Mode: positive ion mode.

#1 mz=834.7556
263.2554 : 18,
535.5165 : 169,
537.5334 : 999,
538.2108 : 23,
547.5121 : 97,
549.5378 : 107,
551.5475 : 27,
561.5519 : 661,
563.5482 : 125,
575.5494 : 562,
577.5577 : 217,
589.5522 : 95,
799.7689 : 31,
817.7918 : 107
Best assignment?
Ion formula C52H100NO6+; adduct and structure open. This scan alone may not settle the call. Eluted at 27.6 min.

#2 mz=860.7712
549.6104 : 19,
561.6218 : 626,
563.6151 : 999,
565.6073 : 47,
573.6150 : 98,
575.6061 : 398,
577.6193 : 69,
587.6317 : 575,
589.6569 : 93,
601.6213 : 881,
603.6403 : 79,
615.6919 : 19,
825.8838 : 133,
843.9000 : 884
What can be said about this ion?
Ion formula probably C54H102NO6+. Eluted at 27.5 min.

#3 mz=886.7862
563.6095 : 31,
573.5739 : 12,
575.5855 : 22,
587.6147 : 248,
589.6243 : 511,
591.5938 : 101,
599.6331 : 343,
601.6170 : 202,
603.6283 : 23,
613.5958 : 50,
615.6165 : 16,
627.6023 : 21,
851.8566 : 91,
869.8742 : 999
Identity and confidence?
Ion formula probably C56H104NO6+. Eluted at 27.6 min.

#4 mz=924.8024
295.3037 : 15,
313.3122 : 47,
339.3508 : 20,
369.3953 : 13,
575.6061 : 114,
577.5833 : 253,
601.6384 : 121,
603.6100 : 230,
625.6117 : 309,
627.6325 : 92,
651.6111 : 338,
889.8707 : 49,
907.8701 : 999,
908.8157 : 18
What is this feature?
Ion formula probably C59H106NO6+. Eluted at 27.5 min.

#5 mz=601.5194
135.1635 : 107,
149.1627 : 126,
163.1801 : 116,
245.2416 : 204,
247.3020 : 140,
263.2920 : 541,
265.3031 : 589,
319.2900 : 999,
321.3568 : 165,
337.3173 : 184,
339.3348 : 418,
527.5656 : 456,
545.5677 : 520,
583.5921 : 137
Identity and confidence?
Ion formula probably C39H69O4+. This scan alone may not settle the call. Eluted at 27.7 min.

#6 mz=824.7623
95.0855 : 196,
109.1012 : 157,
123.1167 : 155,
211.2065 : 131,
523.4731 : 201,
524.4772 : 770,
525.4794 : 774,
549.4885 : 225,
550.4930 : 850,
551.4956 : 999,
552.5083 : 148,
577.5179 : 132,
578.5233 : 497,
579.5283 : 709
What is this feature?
Ion formula probably C51H100NO6+. The selected precursor is its M+2 isotope peak. Eluted at 27.7 min.

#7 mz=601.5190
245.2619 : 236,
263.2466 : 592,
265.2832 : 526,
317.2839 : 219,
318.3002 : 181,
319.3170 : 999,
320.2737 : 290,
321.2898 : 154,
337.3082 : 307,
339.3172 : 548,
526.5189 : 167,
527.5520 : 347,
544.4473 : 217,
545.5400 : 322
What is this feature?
Ion formula probably C39H69O4+. Eluted at 27.4 min.

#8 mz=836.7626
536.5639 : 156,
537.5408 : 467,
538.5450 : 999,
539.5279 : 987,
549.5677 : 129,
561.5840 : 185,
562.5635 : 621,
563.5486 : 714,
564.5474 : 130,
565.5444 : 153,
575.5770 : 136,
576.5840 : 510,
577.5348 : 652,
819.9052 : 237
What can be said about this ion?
Ion formula probably C52H100NO6+. The selected precursor is its M+2 isotope peak. Eluted at 27.5 min.

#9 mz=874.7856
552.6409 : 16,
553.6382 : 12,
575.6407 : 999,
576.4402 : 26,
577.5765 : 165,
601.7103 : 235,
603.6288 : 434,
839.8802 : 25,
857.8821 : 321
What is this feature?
Ion formula probably C55H104NO6+. This scan alone may not settle the call. Eluted at 27.6 min.

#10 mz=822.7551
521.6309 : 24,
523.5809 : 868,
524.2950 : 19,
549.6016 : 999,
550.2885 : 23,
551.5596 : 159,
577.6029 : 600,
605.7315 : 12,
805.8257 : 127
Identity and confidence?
Ion formula C51H100NO6+; adduct and structure open. This scan alone may not settle the call. Eluted at 27.6 min.

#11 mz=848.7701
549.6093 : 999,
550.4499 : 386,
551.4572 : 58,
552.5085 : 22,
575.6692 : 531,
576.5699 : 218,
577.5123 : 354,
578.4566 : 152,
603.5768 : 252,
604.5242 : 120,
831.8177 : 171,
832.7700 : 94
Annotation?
Ion formula probably C53H102NO6+. Eluted at 27.6 min.

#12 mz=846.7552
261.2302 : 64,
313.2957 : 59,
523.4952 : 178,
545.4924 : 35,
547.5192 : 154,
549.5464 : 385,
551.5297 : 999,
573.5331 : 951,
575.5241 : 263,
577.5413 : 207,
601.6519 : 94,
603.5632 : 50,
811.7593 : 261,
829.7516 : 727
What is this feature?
Ion formula C53H100NO6+; adduct and structure open. Likely class: Glycerolipids. This scan alone may not settle the call. Eluted at 27.5 min.
Annotated peaks: 829.7516 C53H99NO5+•; 575.5241 C34H71O6+

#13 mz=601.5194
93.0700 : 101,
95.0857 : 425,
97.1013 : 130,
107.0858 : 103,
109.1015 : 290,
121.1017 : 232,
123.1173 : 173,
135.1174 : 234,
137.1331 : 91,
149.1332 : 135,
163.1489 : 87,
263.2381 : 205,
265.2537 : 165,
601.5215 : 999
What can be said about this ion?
Ion formula probably C39H69O4+. Eluted at 27.7 min.
Annotated peaks: 601.5215 C39H69O4+ precursor; 265.2537 C18H33O+; 263.2381 C18H31O+; 163.1489 C12H19+; 149.1332 C11H17+; 137.1331 C10H17+; 135.1174 C10H15+; 123.1173 C9H15+; 121.1017 C9H13+; 109.1015 C8H13+; 107.0858 C8H11+; 97.1013 C7H13+; 95.0857 C7H11+; 93.0700 C7H9+

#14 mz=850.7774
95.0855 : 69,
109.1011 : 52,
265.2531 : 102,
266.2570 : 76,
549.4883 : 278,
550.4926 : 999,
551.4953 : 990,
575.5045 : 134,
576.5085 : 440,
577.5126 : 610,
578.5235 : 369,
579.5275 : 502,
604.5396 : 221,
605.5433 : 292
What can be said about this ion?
Ion formula C53H102NO6+; adduct and structure open. The selected precursor is its M+2 isotope peak. Eluted at 27.6 min.

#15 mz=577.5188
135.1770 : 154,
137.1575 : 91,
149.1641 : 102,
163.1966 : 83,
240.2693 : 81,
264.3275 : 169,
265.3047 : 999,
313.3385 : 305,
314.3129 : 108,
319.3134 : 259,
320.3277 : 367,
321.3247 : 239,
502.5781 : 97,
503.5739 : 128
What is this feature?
Ion formula C37H69O4+; adduct and structure open. This scan alone may not settle the call. Eluted at 27.7 min.

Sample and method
Organism or sample type: Homo sapiens
MS platform: LTQ Velos ETD
Study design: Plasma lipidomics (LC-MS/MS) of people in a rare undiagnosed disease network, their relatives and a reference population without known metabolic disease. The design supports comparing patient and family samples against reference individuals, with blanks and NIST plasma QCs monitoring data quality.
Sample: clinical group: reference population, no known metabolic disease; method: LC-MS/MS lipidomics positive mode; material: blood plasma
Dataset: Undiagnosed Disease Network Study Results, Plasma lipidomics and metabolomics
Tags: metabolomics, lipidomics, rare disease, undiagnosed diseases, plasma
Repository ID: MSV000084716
